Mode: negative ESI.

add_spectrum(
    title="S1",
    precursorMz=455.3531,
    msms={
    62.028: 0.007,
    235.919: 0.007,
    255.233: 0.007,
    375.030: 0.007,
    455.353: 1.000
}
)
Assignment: C30H47O3-; most likely C30H48O3 as [M-H]-. No structure assigned. Collision energy 27.5.

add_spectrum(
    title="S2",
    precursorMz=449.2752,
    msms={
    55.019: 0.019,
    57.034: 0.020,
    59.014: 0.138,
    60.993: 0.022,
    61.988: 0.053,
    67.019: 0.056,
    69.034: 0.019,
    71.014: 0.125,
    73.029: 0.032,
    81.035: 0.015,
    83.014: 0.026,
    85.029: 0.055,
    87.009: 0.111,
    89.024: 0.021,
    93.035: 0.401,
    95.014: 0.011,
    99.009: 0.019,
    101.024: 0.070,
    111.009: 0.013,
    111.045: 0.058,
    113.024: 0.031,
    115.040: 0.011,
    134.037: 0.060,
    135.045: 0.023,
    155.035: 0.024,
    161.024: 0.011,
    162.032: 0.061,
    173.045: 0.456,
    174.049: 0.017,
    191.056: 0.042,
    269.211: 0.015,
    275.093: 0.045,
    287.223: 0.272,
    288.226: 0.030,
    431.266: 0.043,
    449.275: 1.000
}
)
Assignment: Losses from the precursor: C6H10O5 to 287.223. Fragments with one fitting formula: 113.024 C5H5O3-, 111.045 C6H7O2-, 101.024 C4H5O3-, 93.035 C6H5O-, 87.009 C3H3O3-, 85.029 C4H5O2-, 83.014 C4H3O2-, 73.029 C3H5O2-, 71.014 C3H3O2-, 67.019 C4H3O-, 59.014 C2H3O2-. Possible markers: 93.035 (phenolate). No formula scored well. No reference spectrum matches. Collision energy 27.5.

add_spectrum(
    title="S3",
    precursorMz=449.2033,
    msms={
    57.034: 0.022,
    59.014: (0.238, "C2H3O2-"),
    61.988: 0.046,
    67.019: (0.058, "C4H3O-"),
    69.035: 0.023,
    71.014: (0.135, "C3H3O2-"),
    73.030: 0.020,
    85.029: (0.052, "C4H5O2-"),
    87.009: (0.080, "C3H3O3-"),
    89.024: (0.089, "C3H5O3-"),
    93.035: (0.335, "C6H5O-"),
    96.960: 0.035,
    97.066: 0.022,
    101.024: (0.093, "C4H5O3-"),
    111.009: 0.021,
    111.045: (0.053, "C6H7O2-"),
    113.025: (0.046, "C5H5O3-"),
    119.035: 0.025,
    133.030: 0.021,
    134.037: 0.040,
    137.024: 0.024,
    151.113: (0.170, "C10H15O-"),
    155.035: 0.024,
    161.046: 0.035,
    169.123: (1.000, "C10H17O2-"),
    170.127: 0.054,
    173.045: (0.474, "C7H9O5-"),
    191.056: (0.163, "C7H11O6-"),
    195.103: 0.021,
    213.113: (0.248, "C11H17O4-"),
    231.103: (0.060, "C14H15O3-"),
    253.093: (0.097, "C9H17O8-"),
    257.082: 0.022,
    275.093: 0.071,
    389.217: 0.023,
    449.202: (0.727, "C20H33O11- (precursor)")
}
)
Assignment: A weak lead: MGMG 11:2;O2, C20H34O11, [M-H]-. Estimated probability 0.71. Collision energy 27.5.

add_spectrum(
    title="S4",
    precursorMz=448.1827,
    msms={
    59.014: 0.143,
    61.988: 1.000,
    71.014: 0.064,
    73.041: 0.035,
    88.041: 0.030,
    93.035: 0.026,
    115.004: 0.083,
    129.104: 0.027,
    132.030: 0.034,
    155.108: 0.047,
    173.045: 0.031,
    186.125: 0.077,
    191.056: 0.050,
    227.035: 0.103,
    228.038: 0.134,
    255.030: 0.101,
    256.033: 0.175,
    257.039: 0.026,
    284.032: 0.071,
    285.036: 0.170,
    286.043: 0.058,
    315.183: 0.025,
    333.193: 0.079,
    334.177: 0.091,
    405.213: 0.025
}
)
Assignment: Fragments with one fitting formula: 115.004 C4H3O4-, 71.014 C3H3O2-, 59.014 C2H3O2-. No formula scored well. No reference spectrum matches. Collision energy 27.5.

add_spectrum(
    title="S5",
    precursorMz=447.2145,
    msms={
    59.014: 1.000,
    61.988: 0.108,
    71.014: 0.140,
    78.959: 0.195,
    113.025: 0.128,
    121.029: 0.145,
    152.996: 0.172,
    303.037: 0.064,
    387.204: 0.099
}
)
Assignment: Fragments with one fitting formula: 121.029 C7H5O2-, 113.025 C5H5O3-, 71.014 C3H3O2-, 59.014 C2H3O2-. Candidate ion formulas, none certain: C21H36O8P- (85% of fragment height). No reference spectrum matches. Collision energy 27.5.

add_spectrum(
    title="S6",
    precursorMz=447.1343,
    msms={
    59.014: (0.021, "C2H3O2-"),
    62.964: 0.011,
    78.959: (0.463, "O3P-"),
    80.917: 0.058,
    96.970: (0.032, "H2O4P-"),
    149.001: (0.203, "C4H6O4P-"),
    152.996: (0.055, "C3H6O5P-"),
    158.925: 0.024,
    179.011: (0.029, "C5H8O5P-"),
    205.159: 0.015,
    417.123: 0.010,
    431.102: 0.028,
    447.134: (1.000, "C19H29O8P2- (precursor)")
}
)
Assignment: Ion formula probably C19H29O8P2-. Estimated probability 0.57. Collision energy 27.5.
Possible structures for C19H30O8P2 [M-H]- (probability): CC(C)(C)c1ccc(OP2(=O)OCC3(COP(=O)(O)OC3)CO2)c(C(C)(C)C)c1 (47%); other (53%)

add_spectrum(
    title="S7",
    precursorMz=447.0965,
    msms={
    59.014: (0.334, "C2H3O2-"),
    61.988: 0.070,
    71.014: (0.139, "C3H3O2-"),
    73.030: 0.021,
    85.030: 0.032,
    89.024: (0.120, "C3H5O3-"),
    96.009: 0.023,
    96.960: 0.034,
    101.025: (0.045, "C4H5O3-"),
    110.025: 0.024,
    113.025: 0.033,
    113.036: 0.043,
    117.035: (0.087, "C8H5O-"),
    119.035: 0.031,
    119.050: (0.073, "C8H7O-"),
    120.997: (1.000, "C3H5O3S-"),
    122.000: 0.026,
    125.024: 0.025,
    127.051: 0.024,
    128.035: 0.030,
    130.087: 0.037,
    131.035: 0.026,
    138.032: 0.054,
    145.030: (0.690, "C9H5O2-"),
    146.033: 0.043,
    153.055: 0.030,
    163.040: (0.098, "C9H7O3-"),
    187.040: 0.029,
    265.072: 0.025,
    267.159: 0.020,
    324.120: 0.034,
    325.092: 0.289
}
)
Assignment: Ion formula probably C18H23O11S-. Estimated probability 0.76. Collision energy 27.5.

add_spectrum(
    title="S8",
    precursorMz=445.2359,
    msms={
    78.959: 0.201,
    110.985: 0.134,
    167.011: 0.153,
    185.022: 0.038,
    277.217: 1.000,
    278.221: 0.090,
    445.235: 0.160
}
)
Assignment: C22H38O7P-; most likely C22H39O7P as [M-H]-. No structure assigned. Collision energy 27.5.

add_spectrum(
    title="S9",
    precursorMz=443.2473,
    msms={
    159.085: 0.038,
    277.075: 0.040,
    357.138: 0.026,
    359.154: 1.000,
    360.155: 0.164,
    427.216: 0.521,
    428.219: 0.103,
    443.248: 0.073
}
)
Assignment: Candidate ion formulas, none certain: C23H39O6S- (63% of fragment height); C26H36ClN2O2- (62% of fragment height). If right, neutral C23H40O6S, [M-H]-. Assuming C23H39O6S-: peaks explained: 427.216 C22H35O6S-, 359.154 C17H27O6S-. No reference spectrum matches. Collision energy 27.5.

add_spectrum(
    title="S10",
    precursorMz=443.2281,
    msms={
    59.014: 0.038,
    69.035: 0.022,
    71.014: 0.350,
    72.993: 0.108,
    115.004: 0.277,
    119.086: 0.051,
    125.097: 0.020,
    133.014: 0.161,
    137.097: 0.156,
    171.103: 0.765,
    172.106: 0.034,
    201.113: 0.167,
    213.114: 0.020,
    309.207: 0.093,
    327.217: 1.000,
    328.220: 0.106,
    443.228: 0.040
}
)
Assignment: Fragments with one fitting formula: 137.097 C9H13O-, 119.086 C9H11-, 115.004 C4H3O4-, 72.993 C2HO3-, 71.014 C3H3O2-. No formula scored well. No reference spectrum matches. Collision energy 27.5.

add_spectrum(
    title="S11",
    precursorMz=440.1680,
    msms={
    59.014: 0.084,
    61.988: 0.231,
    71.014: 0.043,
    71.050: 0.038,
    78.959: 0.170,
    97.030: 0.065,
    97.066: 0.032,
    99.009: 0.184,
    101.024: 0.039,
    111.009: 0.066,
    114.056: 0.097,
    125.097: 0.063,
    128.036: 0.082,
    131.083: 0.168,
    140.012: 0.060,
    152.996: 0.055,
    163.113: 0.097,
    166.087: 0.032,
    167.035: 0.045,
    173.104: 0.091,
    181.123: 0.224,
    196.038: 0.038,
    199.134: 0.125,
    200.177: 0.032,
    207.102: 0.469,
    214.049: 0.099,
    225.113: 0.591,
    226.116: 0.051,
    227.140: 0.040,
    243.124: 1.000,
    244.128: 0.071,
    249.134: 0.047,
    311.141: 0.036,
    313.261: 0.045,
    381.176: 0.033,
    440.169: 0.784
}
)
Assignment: Fragments with one fitting formula: 173.104 C6H13N4O2-, 163.113 C11H15O-, 131.083 C5H11N2O2-, 128.036 C5H6NO3-, 125.097 C8H13O-, 114.056 C5H8NO2-, 111.009 C5H3O3-, 99.009 C4H3O3-, 97.030 C5H5O2-, 59.014 C2H3O2-. No formula scored well. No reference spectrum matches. Collision energy 27.5.

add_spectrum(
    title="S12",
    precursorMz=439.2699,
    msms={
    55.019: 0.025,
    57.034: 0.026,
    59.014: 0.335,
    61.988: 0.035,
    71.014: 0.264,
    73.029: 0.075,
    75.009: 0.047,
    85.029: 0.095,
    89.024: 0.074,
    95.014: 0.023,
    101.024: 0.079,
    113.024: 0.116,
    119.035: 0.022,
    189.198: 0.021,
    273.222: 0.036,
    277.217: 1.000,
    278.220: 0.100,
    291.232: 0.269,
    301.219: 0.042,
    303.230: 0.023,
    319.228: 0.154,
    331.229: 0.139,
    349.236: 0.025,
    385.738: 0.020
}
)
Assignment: C24H39O7-; most likely C24H40O7 as [M-H]-. No structure assigned. Collision energy 27.5.

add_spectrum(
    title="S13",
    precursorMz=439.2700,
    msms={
    57.034: (0.048, "C3H5O-"),
    59.014: (0.259, "C2H3O2-"),
    61.988: 0.039,
    71.014: (0.206, "C3H3O2-"),
    73.029: (0.060, "C3H5O2-"),
    75.009: (0.085, "C2H3O3-"),
    85.030: (0.069, "C4H5O2-"),
    89.025: (0.050, "C3H5O3-"),
    96.961: 0.029,
    101.024: (0.097, "C4H5O3-"),
    113.024: (0.139, "C5H5O3-"),
    182.205: 0.032,
    273.222: 0.034,
    277.217: 1.000,
    278.221: 0.074,
    291.234: (0.172, "C19H31O2-"),
    301.217: 0.032,
    319.228: (0.177, "C20H31O3-"),
    331.228: (0.139, "C21H31O3-"),
    349.237: 0.044,
    361.124: 0.030
}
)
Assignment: C24H39O7-; most likely C24H40O7 as [M-H]-. No structure assigned. Estimated probability 0.98. Collision energy 27.5.

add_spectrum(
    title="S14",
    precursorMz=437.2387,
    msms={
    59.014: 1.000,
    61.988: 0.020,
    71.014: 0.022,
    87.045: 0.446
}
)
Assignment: Candidate ion formulas, none certain: C20H37O10- (82% of fragment height). Assuming C20H37O10-: fragment formulas: 87.045 C4H7O2-, 59.014 C2H3O2-. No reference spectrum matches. Collision energy 27.5.

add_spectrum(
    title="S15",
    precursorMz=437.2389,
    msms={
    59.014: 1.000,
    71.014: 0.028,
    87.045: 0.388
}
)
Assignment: Candidate ion formulas, none certain: C20H37O10- (91% of fragment height). Assuming C20H37O10-: fragments: 87.045 C4H7O2-, 59.014 C2H3O2-. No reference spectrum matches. Collision energy 27.5.

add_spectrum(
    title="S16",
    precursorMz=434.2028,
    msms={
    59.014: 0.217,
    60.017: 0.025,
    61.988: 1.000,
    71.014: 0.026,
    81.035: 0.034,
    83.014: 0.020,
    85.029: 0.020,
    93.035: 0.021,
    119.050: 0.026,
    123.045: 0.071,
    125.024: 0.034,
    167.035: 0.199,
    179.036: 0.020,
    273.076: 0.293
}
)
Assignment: Fragments with one fitting formula: 123.045 C7H7O2-, 59.014 C2H3O2-. No formula scored well. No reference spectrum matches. Collision energy 27.5.

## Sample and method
Organism listed for the study: Lycium chinense
Acquired on: Q Exactive
Data set: Reference metabolome of Lycium chinense, several tissues, redundant spectra removed
